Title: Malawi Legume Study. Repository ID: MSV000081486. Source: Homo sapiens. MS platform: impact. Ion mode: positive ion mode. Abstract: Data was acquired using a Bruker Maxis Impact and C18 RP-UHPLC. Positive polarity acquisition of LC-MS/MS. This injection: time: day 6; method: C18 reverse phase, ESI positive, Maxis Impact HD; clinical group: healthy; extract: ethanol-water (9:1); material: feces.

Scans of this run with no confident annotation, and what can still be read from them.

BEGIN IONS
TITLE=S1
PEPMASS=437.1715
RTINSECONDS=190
86.095 64 C5H12N+
262.052 47
263.131 68
307.095 43
318.048 75
323.087 48
336.062 43
349.078 68
378.098 317 C21H16NO6+ (loss of C3H9N)
379.102 100
420.143 187 C24H22NO6+ (loss of NH3)
421.144 59
435.224 48
437.171 999 C24H25N2O6+ (precursor)
END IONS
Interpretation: Tentative composition C24H25N2O6+. A better scan would help confirm this.

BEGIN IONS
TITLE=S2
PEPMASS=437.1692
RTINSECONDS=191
179.014 65
282.032 66
306.045 77
318.052 103
319.041 58
347.188 69
348.084 87 C20H14NO5+ (loss of C4H11NO)
378.095 353 C21H16NO6+ (loss of C3H9N)
379.103 146
420.147 264 C24H22NO6+ (loss of NH3)
421.149 149
425.675 55
435.242 66
437.169 999 C24H25N2O6+ (precursor)
END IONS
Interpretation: Tentative composition C24H25N2O6+. A better scan would help confirm this.

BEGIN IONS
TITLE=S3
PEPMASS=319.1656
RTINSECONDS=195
124.073 111
134.059 108 C8H8NO+ (loss of C9H15NO3)
148.074 411
149.080 84
166.087 726 C9H12NO2+ (loss of C8H11NO2)
176.068 106
194.081 999 C10H12NO3+ (loss of C7H11NO)
216.099 104
258.115 202
273.156 267
291.168 169
301.151 332
302.157 130
319.164 257 C17H23N2O4+ (precursor)
END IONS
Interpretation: Likely formula C17H22N2O4 ([M+H]+, ion C17H23N2O4+). A better scan would help confirm this.
Possible structures for C17H22N2O4 [M+H]+ (probability): CCc1c(Cc2[nH]c(C(=O)O)c(C)c2CC)[nH]c(C(=O)O)c1C 12%; something else 88%

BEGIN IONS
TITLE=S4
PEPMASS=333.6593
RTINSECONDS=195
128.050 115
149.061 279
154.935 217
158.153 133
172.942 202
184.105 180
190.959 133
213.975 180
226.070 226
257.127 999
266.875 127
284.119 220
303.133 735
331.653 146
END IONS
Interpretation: By mass alone: 128.050 C9H6N+.

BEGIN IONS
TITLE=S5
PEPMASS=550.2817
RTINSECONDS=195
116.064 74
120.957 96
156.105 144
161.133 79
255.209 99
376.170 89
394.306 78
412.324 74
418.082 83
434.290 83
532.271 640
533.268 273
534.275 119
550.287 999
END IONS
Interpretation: Losses from the precursor: H2O to 532.271. By mass alone: 161.133 C12H17+.

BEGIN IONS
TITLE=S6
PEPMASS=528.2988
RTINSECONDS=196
161.135 206 C9H21S+
166.092 75
255.211 158 C19H27+
342.789 86
353.183 199
354.182 79
381.684 70
412.324 531 C24H46NO2S+ (loss of C3O5)
413.330 111
430.328 296
510.290 602 C27H44NO6S+ (loss of H2O)
511.292 267
514.266 104
528.297 999 C27H46NO7S+ (precursor)
END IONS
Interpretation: Tentative composition C27H46NO7S+.

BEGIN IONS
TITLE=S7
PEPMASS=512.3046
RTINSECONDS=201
112.071 36
147.117 47 C11H15+
157.081 35
161.132 41 C12H17+
340.130 30
396.329 244 C24H46NOS+ (loss of C3O5)
397.333 89
414.332 138
415.334 44
430.109 35
494.294 999 C27H44NO5S+ (loss of H2O)
495.294 352
496.292 61
END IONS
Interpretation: Likely formula C27H45NO6S ([M+H]+, ion C27H46NO6S+).
Possible structures for C27H45NO6S [M+H]+ (probability): CC1CNC2C(C)C3C(CC4C5CCC6CC(OS(=O)(=O)O)CCC6(C)C5CCC43C)OC2(O)C1 (in silico) 15%; something else 85%

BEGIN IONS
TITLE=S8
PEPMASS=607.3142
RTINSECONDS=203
271.141 158 C11H19N4O4+
281.129 101 C17H17N2O2+
331.165 132 C18H23N2O4+
358.163 334
359.161 999 C19H23N2O5+
360.159 212 C23H22NO3+
404.199 104 C24H26N3O3+
465.219 127 C30H29N2O3+ (loss of C3H14N2O4)
466.215 210
482.227 158 C26H32N3O6+ (loss of C7H11NO)
483.227 248
589.309 210
604.331 132
607.312 611
END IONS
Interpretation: Tentative composition C33H43N4O7+. A better scan would help confirm this.

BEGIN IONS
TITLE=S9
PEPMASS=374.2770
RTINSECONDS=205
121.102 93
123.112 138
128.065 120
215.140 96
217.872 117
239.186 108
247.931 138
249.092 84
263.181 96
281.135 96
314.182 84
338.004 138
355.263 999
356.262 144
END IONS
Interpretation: By mass alone: 121.102 C9H13+.

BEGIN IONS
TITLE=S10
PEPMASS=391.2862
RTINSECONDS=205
88.044 58
119.088 66
161.099 70
188.155 62
195.142 74
233.157 55
320.247 63
337.256 173
338.253 90
355.264 999 C24H35O2+ (loss of 2 H2O)
356.265 214
373.276 367 C24H37O3+ (loss of H2O)
374.276 56
391.285 210 C24H39O4+ (precursor)
END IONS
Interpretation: Likely formula C24H38O4 ([M+H]+, ion C24H39O4+). Likely class: Steroids and steroid derivatives.

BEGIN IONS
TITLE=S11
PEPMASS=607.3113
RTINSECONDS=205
271.148 313 C21H19+
326.148 173
346.188 200 C16H28NO7+
358.153 669
359.161 999 C19H23N2O5+
360.168 330
464.218 194 C26H30N3O5+ (loss of C7H13NO2)
465.222 343
466.227 231
482.230 340
483.235 170
589.292 251
590.298 194
607.312 918 C33H43N4O7+ (precursor)
END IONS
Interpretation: Tentative composition C33H43N4O7+. A better scan would help confirm this.

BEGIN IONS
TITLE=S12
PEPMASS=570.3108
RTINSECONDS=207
135.078 297
136.082 239
161.130 233
353.170 498
354.188 149
464.275 149
475.251 160 C27H39O5S+ (loss of C2H9NO3)
492.275 999
493.284 364 C24H45O8S+ (loss of C5H3N)
523.272 705 C28H43O7S+ (loss of CH5NO)
524.278 224
552.300 661 C29H46NO7S+ (loss of H2O)
553.298 300
554.309 157
END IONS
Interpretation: Likely formula C29H47NO8S ([M+H]+, ion C29H48NO8S+). A better scan would help confirm this.

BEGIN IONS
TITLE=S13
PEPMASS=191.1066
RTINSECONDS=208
107.049 108 C7H7O+ (loss of C5H8O)
117.067 440
119.085 62 C9H11+ (loss of C3H4O2)
133.016 92
143.002 78
144.054 65
145.056 100
145.100 680 C11H13+ (loss of CH2O2)
146.106 89
151.104 59
163.075 491 C10H11O2+ (loss of C2H4)
164.075 70
176.121 62
191.106 999 C12H15O2+ (precursor)
END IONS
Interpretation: Tentative composition C12H15O2+. Possibly formed in the source.

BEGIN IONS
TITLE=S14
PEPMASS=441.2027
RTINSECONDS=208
137.057 84 C3H9N2O4+
145.004 60
145.030 101
149.060 51 C9H9O2+
177.055 999 C10H9O3+
178.058 94
227.140 43 C11H19N2O3+
241.050 53 C14H9O4+
265.152 202
266.153 43
289.041 45
291.123 87 C16H19O5+ (loss of C8H10N2O)
315.120 42
441.197 246 C24H29N2O6+ (precursor)
END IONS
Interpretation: Tentatively Diferuloyl putrescine, COc1cc(C=CC(=O)NCCCCNC(=O)C=Cc2ccc(O)c(OC)c2)ccc1O (C24H28N2O6, [M+H]+).
Possible structures for C24H28N2O6 [M+H]+ (probability): Diferuloyl putrescine, COc1cc(C=CC(=O)NCCCCNC(=O)C=Cc2ccc(O)c(OC)c2)ccc1O 52%; COc1cc(C=CC(=O)N(CCCCN)C(=O)C=Cc2ccc(O)c(OC)c2)ccc1O 21%; something else 27%

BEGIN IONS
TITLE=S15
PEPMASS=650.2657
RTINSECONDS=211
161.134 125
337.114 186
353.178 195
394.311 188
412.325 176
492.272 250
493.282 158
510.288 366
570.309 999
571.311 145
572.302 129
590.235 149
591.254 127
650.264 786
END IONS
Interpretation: Losses from the precursor: SO3 to 570.309. By mass alone: 161.134 C12H17+.
